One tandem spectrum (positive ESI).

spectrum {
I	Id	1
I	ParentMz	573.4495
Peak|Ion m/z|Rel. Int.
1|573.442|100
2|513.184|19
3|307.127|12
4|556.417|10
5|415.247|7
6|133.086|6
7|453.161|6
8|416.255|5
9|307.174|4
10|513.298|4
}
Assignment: No formula scored well. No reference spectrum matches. RT 62 s.

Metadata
Species: Homo sapiens
This injection: treatment: rest; material: plasma; method: reversed-phase LC-MS, positive mode, QTOF; clinical group: healthy control
Study: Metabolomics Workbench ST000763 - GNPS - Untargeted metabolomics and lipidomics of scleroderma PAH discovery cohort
